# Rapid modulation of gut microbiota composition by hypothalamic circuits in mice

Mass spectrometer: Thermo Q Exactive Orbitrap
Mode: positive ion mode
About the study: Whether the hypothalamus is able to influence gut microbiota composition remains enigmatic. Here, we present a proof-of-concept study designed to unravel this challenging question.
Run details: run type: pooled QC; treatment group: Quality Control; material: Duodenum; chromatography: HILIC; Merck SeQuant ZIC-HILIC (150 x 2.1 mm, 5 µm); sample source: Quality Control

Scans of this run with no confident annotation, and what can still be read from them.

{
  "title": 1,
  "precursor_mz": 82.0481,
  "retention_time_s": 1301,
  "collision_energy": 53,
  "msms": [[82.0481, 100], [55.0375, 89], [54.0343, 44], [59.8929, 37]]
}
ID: Composition C4H5N2+; not identified further. The selected precursor is its M+1 isotope peak.

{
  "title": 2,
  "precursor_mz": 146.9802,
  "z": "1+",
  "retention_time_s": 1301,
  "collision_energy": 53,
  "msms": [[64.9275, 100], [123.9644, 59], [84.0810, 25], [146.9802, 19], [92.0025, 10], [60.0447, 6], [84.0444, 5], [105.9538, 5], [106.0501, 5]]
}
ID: Reads as inorganic or metal-containing ion. Estimated probability 0.80.

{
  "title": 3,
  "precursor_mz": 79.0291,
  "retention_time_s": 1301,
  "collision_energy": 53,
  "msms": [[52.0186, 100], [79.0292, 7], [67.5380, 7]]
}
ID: Ion C4H3N2+, likely [M+H]+ of C4H2N2; structure open. A better scan would help confirm this. Estimated probability 0.84.
Possible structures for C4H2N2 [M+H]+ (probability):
- fumaronitrile, N#CC=CC#N: 0.30
- other: 0.70
Fragment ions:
- 52.0186 = C3H2N+
- 79.0292 = C4H3N2+ precursor

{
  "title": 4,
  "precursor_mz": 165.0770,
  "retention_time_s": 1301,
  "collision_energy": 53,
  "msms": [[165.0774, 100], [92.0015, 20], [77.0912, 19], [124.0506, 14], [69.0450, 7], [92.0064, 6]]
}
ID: Ion formula probably C7H9N4O+. Estimated probability 0.50.
Fragment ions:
- 69.0450 = C3H5N2+
- 92.0015 = C4N2O+•
- 124.0506 = C5H6N3O+
- 165.0774 = C7H9N4O+ precursor

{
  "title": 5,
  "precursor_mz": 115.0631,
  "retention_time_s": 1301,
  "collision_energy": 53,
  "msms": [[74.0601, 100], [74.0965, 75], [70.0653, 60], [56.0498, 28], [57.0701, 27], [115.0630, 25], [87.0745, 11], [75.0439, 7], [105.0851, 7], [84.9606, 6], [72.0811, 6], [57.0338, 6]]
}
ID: Small ions: 75.0439 C3H7O2+, 74.0601 C3H8NO+, 70.0653 C4H8N+, 57.0701 C4H9+, 57.0338 C3H5O+, 56.0498 C3H6N+. The spectrum may be mixed.

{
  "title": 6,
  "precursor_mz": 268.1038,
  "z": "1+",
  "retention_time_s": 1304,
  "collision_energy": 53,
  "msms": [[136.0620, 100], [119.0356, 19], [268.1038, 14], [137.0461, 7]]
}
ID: [M+H]+ of C10H13N5O4, probably Adenosine, Nc1ncnc2c1ncn2C1OC(CO)C(O)C1O. Estimated probability 0.84.
Possible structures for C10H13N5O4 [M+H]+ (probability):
- Adenosine, Nc1ncnc2c1ncn2C1OC(CO)C(O)C1O: 0.84
- other: 0.16
Fragment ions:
- 119.0356 = C5H3N4+
- 136.0620 = C5H6N5+ protonated adenine
- 137.0461 = C5H5N4O+
- 268.1038 = C10H14N5O4+ precursor

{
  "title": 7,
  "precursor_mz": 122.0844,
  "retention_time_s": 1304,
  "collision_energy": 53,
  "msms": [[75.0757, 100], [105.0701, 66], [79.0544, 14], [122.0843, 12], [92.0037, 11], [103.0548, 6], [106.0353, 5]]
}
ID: Small ions: 79.0544 C6H7+. The spectrum may be mixed.

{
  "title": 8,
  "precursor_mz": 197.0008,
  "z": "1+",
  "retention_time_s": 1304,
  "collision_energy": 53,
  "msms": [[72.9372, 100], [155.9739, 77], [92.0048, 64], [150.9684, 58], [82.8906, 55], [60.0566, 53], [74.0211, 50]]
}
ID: Reads as inorganic or metal-containing ion. Estimated probability 0.65.

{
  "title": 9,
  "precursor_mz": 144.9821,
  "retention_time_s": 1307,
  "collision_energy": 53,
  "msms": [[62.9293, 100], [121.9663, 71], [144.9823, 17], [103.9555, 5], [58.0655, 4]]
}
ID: Reads as inorganic or metal-containing ion. Estimated probability 0.80.

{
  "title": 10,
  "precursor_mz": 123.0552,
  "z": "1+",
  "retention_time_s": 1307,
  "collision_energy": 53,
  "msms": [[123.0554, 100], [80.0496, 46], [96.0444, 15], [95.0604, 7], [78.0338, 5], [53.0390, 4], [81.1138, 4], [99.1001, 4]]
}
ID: Tentatively Nicotinamide, NC(=O)c1cccnc1 (C6H6N2O, [M+H]+). Class: Pyridines and derivatives. Estimated probability 0.63.
Possible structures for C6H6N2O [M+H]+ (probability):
- Nicotinamide, NC(=O)c1cccnc1: 0.63
- other: 0.37
Fragment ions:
- 53.0390 = C4H5+
- 78.0338 = C5H4N+
- 80.0496 = C5H6N+
- 95.0604 = C5H7N2+
- 96.0444 = C5H6NO+
- 123.0554 = C6H7N2O+ precursor

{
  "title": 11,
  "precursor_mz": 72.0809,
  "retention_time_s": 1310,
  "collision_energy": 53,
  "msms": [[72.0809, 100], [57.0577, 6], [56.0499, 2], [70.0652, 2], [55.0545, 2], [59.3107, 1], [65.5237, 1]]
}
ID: Composition C4H10N+; not identified further. Estimated probability 1.00.
Fragment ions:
- 55.0545 = C4H7+
- 56.0499 = C3H6N+
- 72.0809 = C4H10N+ precursor

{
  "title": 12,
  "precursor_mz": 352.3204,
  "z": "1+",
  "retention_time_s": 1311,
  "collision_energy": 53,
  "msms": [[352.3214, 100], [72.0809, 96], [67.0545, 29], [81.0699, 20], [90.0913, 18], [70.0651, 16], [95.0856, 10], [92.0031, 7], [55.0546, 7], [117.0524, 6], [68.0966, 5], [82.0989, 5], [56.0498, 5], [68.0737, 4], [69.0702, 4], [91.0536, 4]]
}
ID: Tentatively 2-(dimethylamino)ethyl (9Z,12Z)-octadeca-9,12-dienoate, CCCCCC=CCC=CCCCCCCCC(=O)OCCN(C)C or a related isomer (C22H41NO2, [M+H]+). Estimated probability 0.55.
Possible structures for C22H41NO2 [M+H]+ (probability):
- 2-(dimethylamino)ethyl (9Z,12Z)-octadeca-9,12-dienoate, CCCCCC=CCC=CCCCCCCCC(=O)OCCN(C)C: 0.55
- N-(1-hydroxybutan-2-yl)octadeca-9,12-dienamide, CCCCCC=CCC=CCCCCCCCC(=O)NC(CC)CO: 0.05
- other: 0.40
Fragment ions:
- 55.0546 = C4H7+
- 56.0498 = C3H6N+
- 67.0545 = C5H7+
- 69.0702 = C5H9+
- 70.0651 = C4H8N+
- 72.0809 = C4H10N+
- 81.0699 = C6H9+
- 90.0913 = C4H12NO+
- 91.0536 = C7H7+
- 95.0856 = C7H11+
- 352.3214 = C22H42NO2+ precursor

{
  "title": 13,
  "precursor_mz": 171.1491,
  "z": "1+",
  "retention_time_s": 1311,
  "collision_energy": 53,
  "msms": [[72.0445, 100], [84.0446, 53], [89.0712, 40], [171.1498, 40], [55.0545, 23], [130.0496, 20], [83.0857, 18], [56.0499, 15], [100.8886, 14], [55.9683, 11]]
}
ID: Tentatively 3-Cyclohexyl-1,1-dimethylurea, CN(C)C(=O)NC1CCCCC1 (C9H18N2O, [M+H]+). Estimated probability 0.59.
Possible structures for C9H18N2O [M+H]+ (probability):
- 3-Cyclohexyl-1,1-dimethylurea, CN(C)C(=O)NC1CCCCC1: 0.59
- N,N,4,4,6-pentamethyl-5,6-dihydro-1,3-oxazin-2-amine, CC1CC(C)(C)N=C(N(C)C)O1: 0.10
- other: 0.31
Fragment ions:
- 55.0545 = C4H7+
- 56.0499 = C3H6N+
- 72.0445 = C3H6NO+
- 83.0857 = C6H11+
- 84.0446 = C4H6NO+
- 89.0712 = C3H9N2O+
- 171.1498 = C9H19N2O+ precursor

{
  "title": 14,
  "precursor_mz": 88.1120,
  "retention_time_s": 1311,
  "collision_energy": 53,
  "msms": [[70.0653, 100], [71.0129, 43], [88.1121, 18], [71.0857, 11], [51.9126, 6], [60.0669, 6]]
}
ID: Composition C5H14N+; not identified further. The spectrum may be mixed.

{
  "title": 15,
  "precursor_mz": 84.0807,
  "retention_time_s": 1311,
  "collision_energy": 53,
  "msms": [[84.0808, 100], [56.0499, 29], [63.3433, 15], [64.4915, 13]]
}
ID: Composition C5H10N+; not identified further. A better scan would help confirm this. Estimated probability 0.98. The spectrum may be mixed.
Fragment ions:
- 56.0499 = C3H6N+
- 84.0808 = C5H10N+ precursor

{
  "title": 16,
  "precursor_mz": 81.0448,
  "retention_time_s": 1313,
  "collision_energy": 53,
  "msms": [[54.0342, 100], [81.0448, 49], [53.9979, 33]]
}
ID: Ion C4H5N2+, likely [M+H]+ of C4H4N2; structure open. Estimated probability 0.88.
Possible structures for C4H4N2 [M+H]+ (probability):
- Pyrimidine, c1cncnc1: 0.29
- Pyridazine, c1ccnnc1: 0.07
- Pyrazine, c1cnccn1: 0.07
- other: 0.57
Fragment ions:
- 54.0342 = C3H4N+
- 81.0448 = C4H5N2+ precursor
